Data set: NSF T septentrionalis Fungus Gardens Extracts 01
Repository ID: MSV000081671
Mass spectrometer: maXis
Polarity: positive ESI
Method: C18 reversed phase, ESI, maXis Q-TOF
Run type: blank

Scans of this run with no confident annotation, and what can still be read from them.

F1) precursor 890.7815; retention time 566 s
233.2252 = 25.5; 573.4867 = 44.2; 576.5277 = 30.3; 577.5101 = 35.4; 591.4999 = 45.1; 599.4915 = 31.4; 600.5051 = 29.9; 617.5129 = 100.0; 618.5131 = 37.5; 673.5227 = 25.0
Best ion formula, uncertain: C55H104NO7+. This scan alone may not settle the call.

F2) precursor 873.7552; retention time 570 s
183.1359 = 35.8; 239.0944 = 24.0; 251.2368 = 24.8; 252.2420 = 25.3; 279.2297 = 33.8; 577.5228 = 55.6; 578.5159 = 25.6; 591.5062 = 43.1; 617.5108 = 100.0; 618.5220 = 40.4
Best ion formula, uncertain: C55H101O7+. This ion alone may not settle the call.

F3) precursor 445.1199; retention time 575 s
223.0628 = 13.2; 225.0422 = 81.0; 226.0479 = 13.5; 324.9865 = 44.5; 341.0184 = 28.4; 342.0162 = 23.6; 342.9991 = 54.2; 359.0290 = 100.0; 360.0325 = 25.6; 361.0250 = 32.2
Reads as siloxane background ion.

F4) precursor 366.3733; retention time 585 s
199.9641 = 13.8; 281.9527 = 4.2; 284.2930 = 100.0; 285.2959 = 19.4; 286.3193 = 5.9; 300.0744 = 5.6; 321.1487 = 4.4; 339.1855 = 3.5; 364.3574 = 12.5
Best ion formula, uncertain: C24H48NO+. This scan alone may not settle the call.

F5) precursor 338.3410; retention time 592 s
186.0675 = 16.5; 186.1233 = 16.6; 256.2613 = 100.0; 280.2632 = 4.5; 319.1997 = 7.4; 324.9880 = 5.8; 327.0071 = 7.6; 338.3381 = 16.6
Ion formula C22H44NO+; adduct and structure open. This scan alone may not settle the call.

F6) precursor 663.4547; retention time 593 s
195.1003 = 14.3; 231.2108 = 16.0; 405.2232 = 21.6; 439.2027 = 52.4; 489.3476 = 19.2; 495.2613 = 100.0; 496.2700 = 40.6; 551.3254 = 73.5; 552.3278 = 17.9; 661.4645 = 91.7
Ion formula C42H64O4P+; adduct and structure open.

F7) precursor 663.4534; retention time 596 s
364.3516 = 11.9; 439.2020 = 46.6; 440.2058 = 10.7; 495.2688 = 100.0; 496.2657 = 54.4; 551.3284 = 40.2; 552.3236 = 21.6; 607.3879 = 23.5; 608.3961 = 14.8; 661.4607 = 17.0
Ion formula C42H64O4P+; adduct and structure open. This scan alone may not settle the call.

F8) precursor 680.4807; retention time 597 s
355.0634 = 15.2; 439.1972 = 35.5; 447.2878 = 13.3; 495.2650 = 64.3 = C30H40O4P+; 551.3269 = 100.0 = C34H48O4P+; 552.3385 = 31.9 = C34H49O4P+•; 607.3923 = 44.1 = C38H56O4P+ (C4H11N lost); 608.3984 = 25.7 = C38H57O4P+•; 609.3827 = 32.9; 664.4567 = 23.6
Best ion formula, uncertain: C42H67NO4P+.
Candidates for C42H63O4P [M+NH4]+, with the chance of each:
- 0.18 Tris(2,4-di-tert-butylphenyl)phosphate, CC(C)(C)c1ccc(OP(=O)(Oc2ccc(C(C)(C)C)cc2C(C)(C)C)Oc2ccc(C(C)(C)C)cc2C(C)(C)C)c(C(C)(C)C)c1
- 0.82 not listed

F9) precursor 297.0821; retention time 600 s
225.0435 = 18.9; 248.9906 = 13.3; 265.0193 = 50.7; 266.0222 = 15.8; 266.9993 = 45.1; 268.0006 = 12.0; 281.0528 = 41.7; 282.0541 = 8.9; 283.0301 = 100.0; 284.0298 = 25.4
Reads as siloxane background ion. This scan alone may not settle the call.

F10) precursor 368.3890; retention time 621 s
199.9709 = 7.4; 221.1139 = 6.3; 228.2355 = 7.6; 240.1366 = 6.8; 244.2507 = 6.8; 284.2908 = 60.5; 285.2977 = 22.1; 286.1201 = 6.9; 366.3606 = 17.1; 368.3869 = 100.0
Ion formula C24H50NO+; adduct and structure open. This scan alone may not settle the call.

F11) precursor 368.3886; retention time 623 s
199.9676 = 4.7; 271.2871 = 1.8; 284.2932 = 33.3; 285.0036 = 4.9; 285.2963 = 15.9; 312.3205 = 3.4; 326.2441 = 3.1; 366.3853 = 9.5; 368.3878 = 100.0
Best ion formula, uncertain: C24H50NO+. This scan alone may not settle the call.

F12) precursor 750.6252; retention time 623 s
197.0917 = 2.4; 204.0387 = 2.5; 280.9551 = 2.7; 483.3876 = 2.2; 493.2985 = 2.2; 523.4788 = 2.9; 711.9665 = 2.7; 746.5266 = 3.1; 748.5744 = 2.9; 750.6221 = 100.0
Best ion formula, uncertain: C45H84NO7+. This scan alone may not settle the call.

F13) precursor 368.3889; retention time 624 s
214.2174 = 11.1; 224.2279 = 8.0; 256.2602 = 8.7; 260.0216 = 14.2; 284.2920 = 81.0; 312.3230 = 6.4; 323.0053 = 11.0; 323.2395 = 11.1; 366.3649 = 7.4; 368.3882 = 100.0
Best ion formula, uncertain: C24H50NO+. This scan alone may not settle the call.

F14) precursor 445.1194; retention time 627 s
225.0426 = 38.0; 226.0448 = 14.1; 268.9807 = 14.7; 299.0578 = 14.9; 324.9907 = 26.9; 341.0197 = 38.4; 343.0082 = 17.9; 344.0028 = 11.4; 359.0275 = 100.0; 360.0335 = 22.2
Best ion formula, uncertain: C23H20F3N2O2S+. This ion alone may not settle the call. Much of the strong signal is not assigned to this ion.

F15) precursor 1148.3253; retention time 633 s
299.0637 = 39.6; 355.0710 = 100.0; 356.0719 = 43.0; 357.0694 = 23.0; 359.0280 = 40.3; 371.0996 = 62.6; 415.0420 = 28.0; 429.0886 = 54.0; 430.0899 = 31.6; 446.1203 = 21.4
Reads as siloxane background ion.

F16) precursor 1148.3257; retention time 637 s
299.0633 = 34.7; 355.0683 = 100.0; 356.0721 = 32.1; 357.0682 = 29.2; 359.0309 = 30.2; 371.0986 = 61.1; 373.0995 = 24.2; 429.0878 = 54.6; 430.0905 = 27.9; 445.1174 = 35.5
Reads as siloxane background ion.

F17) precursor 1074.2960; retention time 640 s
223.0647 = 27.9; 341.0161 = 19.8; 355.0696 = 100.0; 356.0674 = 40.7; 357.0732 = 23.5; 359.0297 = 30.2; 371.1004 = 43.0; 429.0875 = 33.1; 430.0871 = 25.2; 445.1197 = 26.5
Reads as siloxane background ion.

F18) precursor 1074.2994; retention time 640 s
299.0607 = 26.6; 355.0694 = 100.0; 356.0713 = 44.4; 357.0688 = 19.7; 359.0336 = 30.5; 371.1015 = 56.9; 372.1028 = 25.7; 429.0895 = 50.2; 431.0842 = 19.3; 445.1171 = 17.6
Reads as siloxane background ion.

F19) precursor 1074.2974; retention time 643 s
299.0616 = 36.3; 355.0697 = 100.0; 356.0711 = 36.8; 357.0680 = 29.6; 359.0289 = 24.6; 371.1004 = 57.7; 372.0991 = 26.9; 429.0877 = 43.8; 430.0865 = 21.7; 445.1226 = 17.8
Reads as siloxane background ion.

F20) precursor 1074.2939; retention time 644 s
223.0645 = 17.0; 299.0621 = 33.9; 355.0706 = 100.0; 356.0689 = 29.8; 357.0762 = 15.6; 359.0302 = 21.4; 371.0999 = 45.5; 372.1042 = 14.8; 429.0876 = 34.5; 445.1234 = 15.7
Reads as siloxane background ion.

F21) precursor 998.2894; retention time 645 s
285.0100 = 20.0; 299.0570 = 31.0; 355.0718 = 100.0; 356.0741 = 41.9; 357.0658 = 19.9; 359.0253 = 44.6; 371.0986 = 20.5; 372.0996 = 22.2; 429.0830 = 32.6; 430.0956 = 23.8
Reads as siloxane background ion. This scan alone may not settle the call.

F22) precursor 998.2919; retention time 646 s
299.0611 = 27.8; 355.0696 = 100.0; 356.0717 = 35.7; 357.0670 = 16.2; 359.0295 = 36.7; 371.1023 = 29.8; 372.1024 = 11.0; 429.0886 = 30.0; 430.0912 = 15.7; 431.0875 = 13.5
Reads as siloxane background ion.

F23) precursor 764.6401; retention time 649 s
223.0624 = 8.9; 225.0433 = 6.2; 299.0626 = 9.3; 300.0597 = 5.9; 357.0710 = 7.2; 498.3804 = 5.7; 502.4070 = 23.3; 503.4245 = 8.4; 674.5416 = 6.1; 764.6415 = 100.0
Best ion formula, uncertain: C46H86NO7+.

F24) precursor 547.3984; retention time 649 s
193.0142 = 50.7; 194.0165 = 5.6; 194.0251 = 7.3; 205.1983 = 4.4; 223.1461 = 4.7; 305.1366 = 100.0 = C17H21O5+; 306.1450 = 28.9 = C17H22O5+•; 314.2323 = 5.2; 323.1473 = 9.2 = C17H23O6+; 545.4780 = 5.7
Ion C33H55O6+, likely [M+H]+ of C33H54O6; structure open. Likely class: Benzene and substituted derivatives.
Candidates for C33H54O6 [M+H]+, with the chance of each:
- 0.27 Tris(2-ethylhexyl)trimellitate, CCCCC(CC)COC(=O)c1ccc(C(=O)OCC(CC)CCCC)c(C(=O)OCC(CC)CCCC)c1
- 0.19 trioctyl benzene-1,2,4-tricarboxylate, CCCCCCCCOC(=O)c1ccc(C(=O)OCCCCCCCC)c(C(=O)OCCCCCCCC)c1
- 0.05 tris(6-methylheptyl) benzene-1,2,4-tricarboxylate, CC(C)CCCCCOC(=O)c1ccc(C(=O)OCCCCCC(C)C)c(C(=O)OCCCCCC(C)C)c1
- 0.04 trioctan-2-yl benzene-1,2,4-tricarboxylate, CCCCCCC(C)OC(=O)c1ccc(C(=O)OC(C)CCCCCC)c(C(=O)OC(C)CCCCCC)c1
- 0.45 not listed

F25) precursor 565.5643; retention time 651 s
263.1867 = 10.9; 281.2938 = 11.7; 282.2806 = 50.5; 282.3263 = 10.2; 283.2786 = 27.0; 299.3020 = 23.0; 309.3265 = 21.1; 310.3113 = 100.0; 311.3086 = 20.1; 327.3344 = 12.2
Ion formula C36H73N2O2+; adduct and structure open. This scan alone may not settle the call.

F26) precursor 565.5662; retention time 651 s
281.2939 = 8.2 = C18H37N2+; 282.2791 = 100.0 = C18H36NO+; 283.2824 = 8.1; 283.3137 = 5.7; 299.3068 = 24.9 = C18H39N2O+; 309.3260 = 21.1 = C20H41N2+; 310.3099 = 64.8 = C20H40NO+; 311.3097 = 20.2; 312.3152 = 10.4; 327.3384 = 16.8
Ion formula C36H73N2O2+; adduct and structure open. This scan alone may not settle the call.
Candidates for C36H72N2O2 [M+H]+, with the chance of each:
- 0.25 N-[2-(hexadecanoylamino)ethyl]octadecanamide, CCCCCCCCCCCCCCCCCC(=O)NCCNC(=O)CCCCCCCCCCCCCCC
- 0.12 N-[4-(hexadecanoylamino)butyl]hexadecanamide, CCCCCCCCCCCCCCCC(=O)NCCCCNC(=O)CCCCCCCCCCCCCCC
- 0.63 not listed

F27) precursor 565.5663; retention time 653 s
281.2922 = 11.2; 282.2790 = 96.6 = C18H36NO+; 283.2864 = 14.0; 299.3034 = 11.8; 300.3104 = 6.5; 309.3255 = 14.4 = C20H41N2+; 310.3091 = 100.0 = C20H40NO+; 311.3129 = 23.8; 327.3383 = 14.2; 375.1541 = 3.7
[M+H]+ of C36H72N2O2; probably N-[2-(hexadecanoylamino)ethyl]octadecanamide, CCCCCCCCCCCCCCCCCC(=O)NCCNC(=O)CCCCCCCCCCCCCCC or a near isomer.
Candidates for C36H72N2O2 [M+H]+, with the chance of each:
- 0.73 N-[2-(hexadecanoylamino)ethyl]octadecanamide, CCCCCCCCCCCCCCCCCC(=O)NCCNC(=O)CCCCCCCCCCCCCCC
- 0.27 not listed

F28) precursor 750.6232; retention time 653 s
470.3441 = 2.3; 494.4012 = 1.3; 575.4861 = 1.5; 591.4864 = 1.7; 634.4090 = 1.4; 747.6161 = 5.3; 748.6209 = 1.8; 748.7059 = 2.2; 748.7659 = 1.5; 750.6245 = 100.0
Best ion formula, uncertain: C45H84NO7+.

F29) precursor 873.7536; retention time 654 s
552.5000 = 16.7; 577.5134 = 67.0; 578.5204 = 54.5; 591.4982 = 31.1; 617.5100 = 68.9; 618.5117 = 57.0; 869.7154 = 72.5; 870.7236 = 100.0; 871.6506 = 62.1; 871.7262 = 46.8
Ion formula C55H101O7+; adduct and structure open. This ion alone may not settle the call.

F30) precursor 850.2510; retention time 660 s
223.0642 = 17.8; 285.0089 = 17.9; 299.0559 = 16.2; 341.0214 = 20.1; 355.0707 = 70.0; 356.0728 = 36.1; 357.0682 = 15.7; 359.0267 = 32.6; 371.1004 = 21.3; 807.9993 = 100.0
Reads as siloxane background ion.

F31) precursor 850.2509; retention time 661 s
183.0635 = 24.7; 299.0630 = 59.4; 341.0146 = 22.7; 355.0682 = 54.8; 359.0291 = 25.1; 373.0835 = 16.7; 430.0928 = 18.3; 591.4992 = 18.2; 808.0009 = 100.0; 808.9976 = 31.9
Reads as siloxane background ion.

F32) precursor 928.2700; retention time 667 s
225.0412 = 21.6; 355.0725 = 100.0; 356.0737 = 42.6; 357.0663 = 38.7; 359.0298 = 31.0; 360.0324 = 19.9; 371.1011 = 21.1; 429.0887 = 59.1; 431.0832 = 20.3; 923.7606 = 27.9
Reads as siloxane background ion. This scan alone may not settle the call.

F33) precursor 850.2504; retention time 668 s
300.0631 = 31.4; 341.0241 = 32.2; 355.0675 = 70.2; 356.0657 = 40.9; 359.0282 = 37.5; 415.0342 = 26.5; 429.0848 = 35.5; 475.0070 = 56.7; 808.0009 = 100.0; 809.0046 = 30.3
Reads as siloxane background ion. This scan alone may not settle the call.

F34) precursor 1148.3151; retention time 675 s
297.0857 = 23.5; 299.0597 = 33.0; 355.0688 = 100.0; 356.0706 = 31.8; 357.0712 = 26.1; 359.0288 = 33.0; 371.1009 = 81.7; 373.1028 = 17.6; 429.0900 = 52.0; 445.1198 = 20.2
Reads as siloxane background ion.
